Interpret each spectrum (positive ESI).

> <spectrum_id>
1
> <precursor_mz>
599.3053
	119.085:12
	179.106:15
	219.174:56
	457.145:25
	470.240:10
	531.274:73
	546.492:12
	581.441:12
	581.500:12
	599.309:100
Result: By mass alone: 119.085 C9H11+. Eluted at 2.6 min.

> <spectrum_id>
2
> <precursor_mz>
583.3845
	219.175:100 <C15H23O+>
	583.385:76 <C33H51N4O5+ (precursor)>
Result: Best ion formula, uncertain: C33H51N4O5+. Confidence 0.57. Eluted at 2.6 min.
Possible structures for C33H47N3O5 [M+NH4]+ (probability): CC(C)(C)c1cc(Cn2c(=O)[nH]c(=O)n(Cc3cc(C(C)(C)C)c(O)c(C(C)(C)C)c3)c2=O)cc(C(C)(C)C)c1O, p=0.46 | other, p=0.54

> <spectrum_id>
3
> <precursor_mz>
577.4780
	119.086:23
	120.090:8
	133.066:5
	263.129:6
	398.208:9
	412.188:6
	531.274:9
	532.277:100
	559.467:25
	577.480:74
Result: Precursor loses H2O to 559.467. By mass alone: 119.086 C9H11+. Eluted at 2.5 min.

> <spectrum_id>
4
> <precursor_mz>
595.4944
	279.231:15 <C18H31O2+>
	391.358:14 <C26H47O2+>
	405.372:17 <C27H49O2+>
	435.343:15
	542.469:12 <C36H62O3+•>
	559.474:50 <C36H63O4+ (2 H2O lost)>
	560.476:92
	577.480:100 <C36H65O5+ (H2O lost)>
	578.493:15 <C36H66O5+•>
	595.489:75 <C36H67O6+ (precursor)>
Result: Likely formula C36H66O6 ([M+H]+, ion C36H67O6+). Confidence 0.85. Eluted at 2.5 min.

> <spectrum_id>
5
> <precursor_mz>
612.5188
	279.231:51 <C18H31O2+>
	297.243:14 <C18H33O3+>
	315.253:15 <C18H35O4+>
	391.357:11 <C26H47O2+>
	405.372:19 <C27H49O2+>
	435.346:20
	559.472:35 <C36H63O4+ (2 H2O + NH3 lost)>
	577.483:100 <C36H65O5+ (H2O + NH3 lost)>
	595.491:71 <C36H67O6+ (NH3 lost)>
	612.517:38 <C36H70NO6+ (precursor)>
Result: Likely formula C36H66O6 ([M+NH4]+, ion C36H70NO6+). Confidence 0.86. Eluted at 2.5 min.

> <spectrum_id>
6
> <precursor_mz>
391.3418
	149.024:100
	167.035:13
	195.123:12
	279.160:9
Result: Composition C22H47O5+; not identified further. A better scan would help confirm this. Eluted at 2.6 min.

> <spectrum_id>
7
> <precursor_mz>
408.3680
	89.061:15
	133.086:19
	151.097:4 <C6H15O4+>
	177.112:7
	195.123:100 <C8H19O5+>
	391.342:69 <C22H47O5+ (NH3 lost)>
	408.369:51 <C22H50NO5+ (precursor)>
Result: Tentatively 2-[2-[2-(2-tetradecoxyethoxy)ethoxy]ethoxy]ethanol, CCCCCCCCCCCCCCOCCOCCOCCOCCO or a related isomer (C22H46O5, [M+NH4]+). Likely class: Organooxygen compounds. Confidence 0.51. Eluted at 2.5 min.
Possible structures for C22H46O5 [M+NH4]+ (probability): 2-[2-[2-(2-tetradecoxyethoxy)ethoxy]ethoxy]ethanol, CCCCCCCCCCCCCCOCCOCCOCCOCCO, p=0.51 | other, p=0.49

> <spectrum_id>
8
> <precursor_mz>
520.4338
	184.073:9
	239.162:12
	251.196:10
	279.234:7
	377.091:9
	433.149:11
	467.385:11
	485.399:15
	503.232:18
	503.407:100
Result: Precursor loses NH3 to 503.407, H2O + NH3 to 485.399. Eluted at 2.6 min.

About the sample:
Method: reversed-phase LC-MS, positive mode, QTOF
Run type: pooled QC
Dataset: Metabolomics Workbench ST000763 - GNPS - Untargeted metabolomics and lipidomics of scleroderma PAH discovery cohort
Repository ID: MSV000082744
